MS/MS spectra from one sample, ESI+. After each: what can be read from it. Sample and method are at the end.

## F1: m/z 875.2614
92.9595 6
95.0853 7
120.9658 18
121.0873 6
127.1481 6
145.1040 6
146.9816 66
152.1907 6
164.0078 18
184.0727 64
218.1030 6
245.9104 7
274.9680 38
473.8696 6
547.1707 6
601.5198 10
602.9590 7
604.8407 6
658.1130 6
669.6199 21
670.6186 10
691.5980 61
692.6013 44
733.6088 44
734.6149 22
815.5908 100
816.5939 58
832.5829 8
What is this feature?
Low-mass fragments fit 127.1481 C9H19+, 95.0853 C7H11+. tR 65.2 min.

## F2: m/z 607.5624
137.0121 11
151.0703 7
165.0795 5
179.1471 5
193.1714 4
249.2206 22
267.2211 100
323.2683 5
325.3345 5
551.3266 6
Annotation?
Ion formula C39H75O4+; adduct and structure open. A better scan would help confirm this. tR 65.3 min.

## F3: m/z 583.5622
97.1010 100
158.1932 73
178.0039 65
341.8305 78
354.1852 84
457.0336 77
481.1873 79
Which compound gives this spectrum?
Ion formula C37H75O4+; adduct and structure open. A better scan would help confirm this. tR 65.4 min.

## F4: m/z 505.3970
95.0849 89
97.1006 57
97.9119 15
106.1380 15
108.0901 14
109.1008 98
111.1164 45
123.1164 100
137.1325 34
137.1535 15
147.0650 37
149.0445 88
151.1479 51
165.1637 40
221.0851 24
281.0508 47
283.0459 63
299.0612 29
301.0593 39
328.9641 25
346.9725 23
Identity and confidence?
Low-mass fragments fit 165.1637 C12H21+, 151.1479 C11H19+, 147.0650 C6H11O4+, 137.1325 C10H17+, 123.1164 C9H15+, 111.1164 C8H15+, 109.1008 C8H13+, 97.1006 C7H13+, 95.0849 C7H11+. tR 65.6 min.

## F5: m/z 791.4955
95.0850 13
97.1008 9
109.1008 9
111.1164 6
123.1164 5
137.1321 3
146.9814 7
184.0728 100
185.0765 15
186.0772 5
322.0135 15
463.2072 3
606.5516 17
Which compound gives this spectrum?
Low-mass fragments fit 123.1164 C9H15+, 111.1164 C8H15+, 109.1008 C8H13+, 97.1008 C7H13+, 95.0850 C7H11+. tR 65.4 min.

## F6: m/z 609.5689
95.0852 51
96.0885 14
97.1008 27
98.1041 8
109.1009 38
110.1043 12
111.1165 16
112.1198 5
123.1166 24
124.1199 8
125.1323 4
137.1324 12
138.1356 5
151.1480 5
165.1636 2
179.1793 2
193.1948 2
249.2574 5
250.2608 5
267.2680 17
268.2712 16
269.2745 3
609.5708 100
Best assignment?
Low-mass fragments fit 151.1480 C11H19+, 137.1324 C10H17+, 125.1323 C9H17+, 123.1166 C9H15+, 111.1165 C8H15+, 109.1009 C8H13+, 97.1008 C7H13+, 95.0852 C7H11+. Ranked ion formulas (unconfirmed): C41H73N2O+, score 0.15. tR 65.4 min.

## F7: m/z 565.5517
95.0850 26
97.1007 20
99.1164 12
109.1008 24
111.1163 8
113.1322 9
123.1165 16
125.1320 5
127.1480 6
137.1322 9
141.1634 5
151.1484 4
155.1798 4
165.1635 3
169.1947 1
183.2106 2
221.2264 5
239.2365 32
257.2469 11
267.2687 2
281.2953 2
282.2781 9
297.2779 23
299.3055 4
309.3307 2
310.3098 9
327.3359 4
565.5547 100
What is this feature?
Ranked ion formulas (unconfirmed): C37H73O3+, score 0.78. The first would be C37H72O3 as [M+H]+. If C37H73O3+: assigned ions: 297.2779 C19H37O2+, 267.2687 C18H35O+, 257.2469 C16H33O2+, 239.2365 C16H31O+, 221.2264 C16H29+, 183.2106 C13H27+, 169.1947 C12H25+, 165.1635 C12H21+, 155.1798 C11H23+, 151.1484 C11H19+, 141.1634 C10H21+, 137.1322 C10H17+, 127.1480 C9H19+, 125.1320 C9H17+, 123.1165 C9H15+, 113.1322 C8H17+, 111.1163 C8H15+, 109.1008 C8H13+, 99.1164 C7H15+, 97.1007 C7H13+, 95.0850 C7H11+. tR 65.4 min.

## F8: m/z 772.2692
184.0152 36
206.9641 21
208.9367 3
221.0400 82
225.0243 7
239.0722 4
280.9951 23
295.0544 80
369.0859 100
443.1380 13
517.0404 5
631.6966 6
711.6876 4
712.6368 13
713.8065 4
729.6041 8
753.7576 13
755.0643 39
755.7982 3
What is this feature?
Likely siloxane background ion. A better scan would help confirm this. Confidence 0.93. tR 65.5 min.

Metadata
Organism: Homo sapiens
Mass spectrometer: LTQ Orbitrap Velos
Run details: method: lipidomics, positive mode; material: Calu-3 2B4 cells; treatment: MERS-CoV delta16 mutant infection; time: 3 hours
Dataset: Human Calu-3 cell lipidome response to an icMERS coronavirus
